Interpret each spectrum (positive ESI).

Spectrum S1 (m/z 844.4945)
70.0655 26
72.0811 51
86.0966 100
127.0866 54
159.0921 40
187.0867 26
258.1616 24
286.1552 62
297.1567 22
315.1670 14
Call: Best ion formula, uncertain: C41H66N9O10+. Likely class: Polypeptides. A better scan would help confirm this. Observed at 226 s.
Peak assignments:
286.1552 = C16H20N3O2+
258.1616 = C17H22O2+•
187.0867 = C11H11N2O+
159.0921 = C10H11N2+
127.0866 = C6H11N2O+
86.0966 = C5H12N+
72.0811 = C4H10N+
70.0655 = C4H8N+

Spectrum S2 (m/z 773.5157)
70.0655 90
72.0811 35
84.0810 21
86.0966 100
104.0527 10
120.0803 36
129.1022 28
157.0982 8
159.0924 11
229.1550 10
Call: Fragments with one fitting formula: 159.0924 C10H11N2+, 86.0966 C5H12N+, 84.0810 C5H10N+, 72.0811 C4H10N+, 70.0655 C4H8N+. Often a marker: 86.0966 (leucine or isoleucine immonium), 84.0810 (lysine or pipecolate immonium), 70.0655 (proline immonium); isomers are possible. No formula scored well. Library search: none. Observed at 229 s.

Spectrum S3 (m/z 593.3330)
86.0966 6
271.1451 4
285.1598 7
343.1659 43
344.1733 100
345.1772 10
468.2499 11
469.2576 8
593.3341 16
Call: Likely formula C33H44N4O6 ([M+H]+, ion C33H45N4O6+). Likely class: Tetrapyrroles and derivatives. Observed at 225 s.
Peak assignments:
593.3341 = C33H45N4O6+ precursor
468.2499 = C26H34N3O5+
344.1733 = C19H24N2O4+•
343.1659 = C19H23N2O4+
285.1598 = C17H21N2O2+
271.1451 = C16H19N2O2+
86.0966 = C5H12N+
Possible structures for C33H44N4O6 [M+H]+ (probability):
0.16 CCC1=C(C)C(Cc2[nH]c(C=C3N=C(CC4NC(=O)C(C)C4CC)C(C)=C3CCC(=O)O)c(CCC(=O)O)c2C)NC1=O (in silico)
0.84 none of these

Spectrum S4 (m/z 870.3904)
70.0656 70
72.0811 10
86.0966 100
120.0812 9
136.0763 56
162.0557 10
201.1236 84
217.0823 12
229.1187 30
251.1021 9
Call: Best ion formula, uncertain: C38H60N7O14S+. Observed at 212 s.
Peak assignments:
251.1021 = C12H15N2O4+
229.1187 = C10H17N2O4+
217.0823 = C8H13N2O5+
201.1236 = C9H17N2O3+
136.0763 = C8H10NO+
120.0812 = C8H10N+
86.0966 = C5H12N+
72.0811 = C4H10N+
70.0656 = C4H8N+

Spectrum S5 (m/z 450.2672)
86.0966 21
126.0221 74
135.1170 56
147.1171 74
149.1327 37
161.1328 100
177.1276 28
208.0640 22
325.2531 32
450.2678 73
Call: [M+H-2H2O]+ of C25H43NO6S; a weak lead is CC(CC(=O)NCCS(=O)(=O)O)C1CCC2C3C(O)CC4CC(O)CCC4(C)C3CCC12C or something close to it. Observed at 218 s.
Peak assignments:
450.2678 = C25H40NO4S+ precursor
325.2531 = C23H33O+
208.0640 = C7H14NO4S+
177.1276 = C12H17O+
161.1328 = C12H17+
149.1327 = C11H17+
147.1171 = C11H15+
135.1170 = C10H15+
126.0221 = C2H8NO3S+
86.0966 = C5H12N+

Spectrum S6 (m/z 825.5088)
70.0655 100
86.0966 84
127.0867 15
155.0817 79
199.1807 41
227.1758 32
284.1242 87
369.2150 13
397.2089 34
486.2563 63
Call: Best ion formula, uncertain: C39H69N8O11+. Observed at 213 s.
Peak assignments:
486.2563 = C21H36N5O8+
284.1242 = C12H18N3O5+
227.1758 = C12H23N2O2+
199.1807 = C11H23N2O+
155.0817 = C7H11N2O2+
127.0867 = C6H11N2O+
86.0966 = C5H12N+
70.0655 = C4H8N+

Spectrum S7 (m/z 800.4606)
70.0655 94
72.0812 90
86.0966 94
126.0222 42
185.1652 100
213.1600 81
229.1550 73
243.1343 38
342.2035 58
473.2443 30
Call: Fragments with one fitting formula: 86.0966 C5H12N+, 72.0812 C4H10N+, 70.0655 C4H8N+. Often a marker: 86.0966 (leucine or isoleucine immonium), 70.0655 (proline immonium); isomers are possible. No formula scored well. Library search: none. Observed at 221 s.

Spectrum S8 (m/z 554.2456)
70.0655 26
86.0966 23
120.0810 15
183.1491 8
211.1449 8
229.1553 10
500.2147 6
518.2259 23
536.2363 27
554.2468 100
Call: Losses from the precursor: H2O to 536.2363, 2 H2O to 518.2259, 3 H2O to 500.2147. Fragments with one fitting formula: 120.0810 C8H10N+, 86.0966 C5H12N+, 70.0655 C4H8N+. Often a marker: 120.0810 (phenylalanine immonium), 86.0966 (leucine or isoleucine immonium), 70.0655 (proline immonium); isomers are possible. No formula scored well. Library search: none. Observed at 216 s.

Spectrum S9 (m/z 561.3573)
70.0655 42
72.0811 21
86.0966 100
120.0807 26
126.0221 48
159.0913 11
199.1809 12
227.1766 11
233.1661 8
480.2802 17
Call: Fragments with one fitting formula: 159.0913 C10H11N2+, 120.0807 C8H10N+, 86.0966 C5H12N+, 72.0811 C4H10N+, 70.0655 C4H8N+. Often a marker: 120.0807 (phenylalanine immonium), 86.0966 (leucine or isoleucine immonium), 70.0655 (proline immonium); isomers are possible. No formula scored well. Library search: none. Observed at 219 s.

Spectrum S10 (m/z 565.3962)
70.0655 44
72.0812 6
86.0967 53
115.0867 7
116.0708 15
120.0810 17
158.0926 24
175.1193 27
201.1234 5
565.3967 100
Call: [M+H]+ of C30H52N4O6; a weak lead is Arg-CA, CC(CCC(=O)NC(CCCNC(=N)N)C(=O)O)C1CCC2C3C(O)CC4CC(O)CCC4(C)C3CC(O)C12C or something close to it. Observed at 219 s.
Peak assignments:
565.3967 = C30H53N4O6+ precursor
201.1234 = C9H17N2O3+
175.1193 = C6H15N4O2+
158.0926 = C6H12N3O2+
120.0810 = C8H10N+
116.0708 = C5H10NO2+
115.0867 = C5H11N2O+
86.0967 = C5H12N+
72.0812 = C4H10N+
70.0655 = C4H8N+

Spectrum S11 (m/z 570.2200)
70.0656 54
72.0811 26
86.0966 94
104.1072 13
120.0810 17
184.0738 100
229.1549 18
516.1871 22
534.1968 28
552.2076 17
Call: Fragments with one fitting formula: 120.0810 C8H10N+, 104.1072 C5H14NO+, 86.0966 C5H12N+, 72.0811 C4H10N+, 70.0656 C4H8N+. Often a marker: 120.0810 (phenylalanine immonium), 70.0656 (proline immonium); isomers are possible. No formula scored well. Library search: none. Observed at 217 s.

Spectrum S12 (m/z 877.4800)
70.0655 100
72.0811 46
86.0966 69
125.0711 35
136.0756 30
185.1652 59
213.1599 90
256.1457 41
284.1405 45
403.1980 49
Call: Likely Spinorphin, CC(C)CC(N)C(=O)NC(C(=O)NC(C(=O)NC(Cc1ccc(O)cc1)C(=O)N1CCCC1C(=O)NC(Cc1c[nH]c2ccccc12)C(=O)NC(C(=O)O)C(C)O)C(C)C)C(C)C or a close isomer (C45H64N8O10, [M+H]+). Observed at 216 s.
Peak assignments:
284.1405 = C16H18N3O2+
256.1457 = C15H18N3O+
213.1599 = C11H21N2O2+
185.1652 = C10H21N2O+
136.0756 = C8H10NO+
125.0711 = C6H9N2O+
86.0966 = C5H12N+
72.0811 = C4H10N+
70.0655 = C4H8N+
Possible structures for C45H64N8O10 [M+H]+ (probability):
0.72 Spinorphin, CC(C)CC(N)C(=O)NC(C(=O)NC(C(=O)NC(Cc1ccc(O)cc1)C(=O)N1CCCC1C(=O)NC(Cc1c[nH]c2ccccc12)C(=O)NC(C(=O)O)C(C)O)C(C)C)C(C)C
0.28 none of these

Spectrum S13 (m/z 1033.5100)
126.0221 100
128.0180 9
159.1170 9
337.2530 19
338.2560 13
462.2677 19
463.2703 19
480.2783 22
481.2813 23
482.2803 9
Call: Fragments with one fitting formula: 159.1170 C12H15+. No formula scored well. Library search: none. Observed at 215 s.

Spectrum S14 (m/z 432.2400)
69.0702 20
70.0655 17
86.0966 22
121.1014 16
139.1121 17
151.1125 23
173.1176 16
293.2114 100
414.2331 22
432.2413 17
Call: Best ion formula, uncertain: C21H38NO6S+. Another ion of the same compound would help confirm this. Observed at 228 s.
Peak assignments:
432.2413 = C21H38NO6S+ precursor
293.2114 = C18H29O3+
173.1176 = C9H17O3+
151.1125 = C10H15O+
139.1121 = C9H15O+
121.1014 = C9H13+
86.0966 = C5H12N+
70.0655 = C4H8N+
69.0702 = C5H9+

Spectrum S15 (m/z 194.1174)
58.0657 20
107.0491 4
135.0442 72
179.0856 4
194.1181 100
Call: Tentatively (4-carboxyphenyl)methyl-trimethylazanium, C[N+](C)(C)Cc1ccc(C(=O)O)cc1 (C11H16NO2, [M]+). Observed at 222 s.
Peak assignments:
194.1181 = C11H16NO2+ precursor
135.0442 = C8H7O2+
107.0491 = C7H7O+
58.0657 = C3H8N+
Possible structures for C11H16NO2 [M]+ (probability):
0.58 (4-carboxyphenyl)methyl-trimethylazanium, C[N+](C)(C)Cc1ccc(C(=O)O)cc1
0.06 (3-carboxyphenyl)methyl-trimethylazanium, C[N+](C)(C)Cc1cccc(C(=O)O)c1
0.36 none of these

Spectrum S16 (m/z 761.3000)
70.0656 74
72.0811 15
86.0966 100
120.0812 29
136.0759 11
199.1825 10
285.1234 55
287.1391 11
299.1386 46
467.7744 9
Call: Likely formula C39H44N4O12 ([M+H]+, ion C39H45N4O12+). Observed at 226 s.
Peak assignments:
299.1386 = C17H19N2O3+
287.1391 = C16H19N2O3+
285.1234 = C16H17N2O3+
136.0759 = C8H10NO+
120.0812 = C8H10N+
86.0966 = C5H12N+
72.0811 = C4H10N+
70.0656 = C4H8N+
Possible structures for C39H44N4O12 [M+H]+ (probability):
0.24 C=CC1=C(C)C(=CC2=NC(Cc3[nH]c(C=C4NC(=O)C(C)=C4C=C)c(C)c3CCC(=O)OC3OC(C(=O)O)C(O)C(O)C3O)C(CCC(=O)O)=C2C)NC1=O
0.21 Bilirubin glucuronide, C=CC1=C(C)C(=Cc2[nH]c(Cc3[nH]c(C=C4NC(=O)C(C)=C4C=C)c(C)c3CCC(=O)O)c(CCC(=O)OC3OC(C(=O)O)C(O)C(O)C3O)c2C)NC1=O
0.04 C=CC1=C(C)C(=Cc2[nH]c(Cc3[nH]c(C=C4NC(=O)C(C)=C4C=C)c(C)c3CCC(=O)OC3C(O)C(O)OC(C(=O)O)C3O)c(CCC(=O)O)c2C)NC1=O
0.04 C=CC1=C(C)C(=Cc2[nH]c(Cc3[nH]c(C=C4NC(=O)C(C)=C4C=C)c(C)c3CCC(=O)O)c(CCC(=O)OC3C(O)C(O)OC(C(=O)O)C3O)c2C)NC1=O
0.47 none of these

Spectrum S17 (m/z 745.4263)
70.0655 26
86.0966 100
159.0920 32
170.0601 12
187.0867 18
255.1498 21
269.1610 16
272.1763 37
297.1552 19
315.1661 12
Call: Best ion formula, uncertain: C36H57N8O9+. Observed at 220 s.
Peak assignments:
272.1763 = C16H22N3O+
269.1610 = C12H21N4O3+
255.1498 = C16H19N2O+
187.0867 = C11H11N2O+
170.0601 = C11H8NO+
159.0920 = C10H11N2+
86.0966 = C5H12N+
70.0655 = C4H8N+

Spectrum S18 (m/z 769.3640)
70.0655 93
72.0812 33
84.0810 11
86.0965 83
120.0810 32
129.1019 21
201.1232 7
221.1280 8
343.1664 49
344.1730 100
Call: Best ion formula, uncertain: C38H50N8NaO8+. Another ion of the same compound would help confirm this. Observed at 216 s.
Peak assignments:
221.1280 = C12H17N2O2+
201.1232 = C9H17N2O3+
120.0810 = C8H10N+
86.0965 = C5H12N+
84.0810 = C5H10N+
72.0812 = C4H10N+
70.0655 = C4H8N+

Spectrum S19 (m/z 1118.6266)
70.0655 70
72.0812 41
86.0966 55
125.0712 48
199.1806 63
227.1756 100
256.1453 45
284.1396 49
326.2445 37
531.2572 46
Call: Best ion formula, uncertain: C56H84N11O13+. Likely class: Polypeptides. Observed at 226 s.
Peak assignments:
326.2445 = C17H32N3O3+
284.1396 = C16H18N3O2+
256.1453 = C15H18N3O+
227.1756 = C12H23N2O2+
199.1806 = C11H23N2O+
125.0712 = C6H9N2O+
86.0966 = C5H12N+
72.0812 = C4H10N+
70.0655 = C4H8N+

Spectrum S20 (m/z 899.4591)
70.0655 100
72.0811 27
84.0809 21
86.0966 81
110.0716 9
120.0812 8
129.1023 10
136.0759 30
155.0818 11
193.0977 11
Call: Fragments with one fitting formula: 155.0818 C7H11N2O2+, 136.0759 C8H10NO+, 120.0812 C8H10N+, 110.0716 C5H8N3+, 86.0966 C5H12N+, 84.0809 C5H10N+, 72.0811 C4H10N+, 70.0655 C4H8N+. Often a marker: 136.0759 (tyrosine immonium), 86.0966 (leucine or isoleucine immonium), 84.0809 (lysine or pipecolate immonium); isomers are possible. No formula scored well. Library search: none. Observed at 215 s.

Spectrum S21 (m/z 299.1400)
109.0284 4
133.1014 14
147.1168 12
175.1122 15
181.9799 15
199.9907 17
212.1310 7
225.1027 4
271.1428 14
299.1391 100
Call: Best ion formula, uncertain: C17H19N2O3+. Possibly formed in the source. Observed at 226 s.
Peak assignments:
299.1391 = C17H19N2O3+ precursor
225.1027 = C14H13N2O+
212.1310 = C14H16N2+•
175.1122 = C12H15O+
147.1168 = C11H15+
133.1014 = C10H13+
109.0284 = C6H5O2+

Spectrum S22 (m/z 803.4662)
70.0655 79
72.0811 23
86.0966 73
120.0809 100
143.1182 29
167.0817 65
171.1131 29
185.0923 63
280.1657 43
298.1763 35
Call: Best ion formula, uncertain: C39H63N8O10+. Observed at 217 s.
Peak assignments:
298.1763 = C14H24N3O4+
280.1657 = C14H22N3O3+
185.0923 = C8H13N2O3+
171.1131 = C8H15N2O2+
167.0817 = C8H11N2O2+
143.1182 = C7H15N2O+
120.0809 = C8H10N+
86.0966 = C5H12N+
72.0811 = C4H10N+
70.0655 = C4H8N+

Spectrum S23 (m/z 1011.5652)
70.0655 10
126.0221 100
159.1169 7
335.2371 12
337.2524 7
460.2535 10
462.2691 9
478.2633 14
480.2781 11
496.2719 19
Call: Fragments with one fitting formula: 159.1169 C12H15+, 70.0655 C4H8N+. No formula scored well. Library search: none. Observed at 230 s.

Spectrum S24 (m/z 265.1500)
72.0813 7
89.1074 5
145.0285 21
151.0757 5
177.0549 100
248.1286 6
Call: Fragments with one fitting formula: 89.1074 C4H13N2+, 72.0813 C4H10N+. No formula scored well. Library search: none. Observed at 215 s.

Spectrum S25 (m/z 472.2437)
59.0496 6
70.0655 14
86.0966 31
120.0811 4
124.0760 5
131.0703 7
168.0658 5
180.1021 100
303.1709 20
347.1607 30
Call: Best ion formula, uncertain: C25H34N3O6+. Another ion of the same compound would help confirm this. Observed at 223 s.
Peak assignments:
347.1607 = C18H23N2O5+
303.1709 = C17H23N2O3+
180.1021 = C10H14NO2+
168.0658 = C8H10NO3+
131.0703 = C6H11O3+
124.0760 = C7H10NO+
120.0811 = C8H10N+
86.0966 = C5H12N+
70.0655 = C4H8N+
59.0496 = C3H7O+

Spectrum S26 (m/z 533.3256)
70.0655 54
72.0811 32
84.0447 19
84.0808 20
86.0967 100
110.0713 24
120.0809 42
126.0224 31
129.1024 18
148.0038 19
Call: Best ion formula, uncertain: C26H49N2O7S+. A better scan would help confirm this. Observed at 219 s.
Peak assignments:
126.0224 = C2H8NO3S+
120.0809 = C8H10N+
86.0967 = C5H12N+
84.0808 = C5H10N+
84.0447 = C4H6NO+
72.0811 = C4H10N+
70.0655 = C4H8N+
Possible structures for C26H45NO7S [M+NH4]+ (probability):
0.09 CC(CCC(=O)NCCS(=O)(=O)O)C1CCC2C3(O)CCC4CC(O)CCC4(C)C3CC(O)C12C
0.05 taurohyocholic acid, CC(CCC(=O)NCCS(=O)(=O)O)C1CCC2C3C(O)C(O)C4CC(O)CCC4(C)C3CCC12C
0.86 none of these

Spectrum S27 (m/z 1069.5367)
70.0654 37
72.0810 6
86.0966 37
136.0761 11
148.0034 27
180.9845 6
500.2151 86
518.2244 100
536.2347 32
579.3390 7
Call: Fragments with one fitting formula: 136.0761 C8H10NO+, 86.0966 C5H12N+, 72.0810 C4H10N+, 70.0654 C4H8N+. Often a marker: 86.0966 (leucine or isoleucine immonium), 70.0654 (proline immonium); isomers are possible. No formula scored well. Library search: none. Observed at 218 s.

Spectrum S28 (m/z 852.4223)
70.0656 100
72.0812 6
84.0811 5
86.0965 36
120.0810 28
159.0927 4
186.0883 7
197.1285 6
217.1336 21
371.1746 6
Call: Fragments with one fitting formula: 120.0810 C8H10N+, 86.0965 C5H12N+, 84.0811 C5H10N+, 72.0812 C4H10N+, 70.0656 C4H8N+. Often a marker: 120.0810 (phenylalanine immonium), 86.0965 (leucine or isoleucine immonium), 70.0656 (proline immonium); isomers are possible. No formula scored well. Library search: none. Observed at 220 s.

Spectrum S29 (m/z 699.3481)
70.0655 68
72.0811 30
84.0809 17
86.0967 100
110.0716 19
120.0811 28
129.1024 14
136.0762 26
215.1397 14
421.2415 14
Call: Best ion formula, uncertain: C33H52KN6O8+. Another ion of the same compound would help confirm this. Observed at 212 s.
Peak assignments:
215.1397 = C10H19N2O3+
136.0762 = C8H10NO+
120.0811 = C8H10N+
110.0716 = C5H8N3+
86.0967 = C5H12N+
84.0809 = C5H10N+
72.0811 = C4H10N+
70.0655 = C4H8N+

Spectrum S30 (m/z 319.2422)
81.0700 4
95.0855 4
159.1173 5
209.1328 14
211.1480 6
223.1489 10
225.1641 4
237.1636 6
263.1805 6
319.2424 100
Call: Losses from the precursor: C4H8 to 263.1805. Fragments with one fitting formula: 159.1173 C12H15+, 95.0855 C7H11+, 81.0700 C6H9+. No formula scored well. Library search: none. Observed at 218 s.

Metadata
Source: Mus musculus
Mass spectrometer: Q Exactive
Study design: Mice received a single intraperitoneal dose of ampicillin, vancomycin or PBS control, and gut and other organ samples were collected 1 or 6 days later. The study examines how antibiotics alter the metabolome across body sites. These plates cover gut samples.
Material: ileum
Extract: methanol-water (1:1)
Method: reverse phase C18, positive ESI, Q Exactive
Dataset: ABX 3D Mouse Plates 1-16
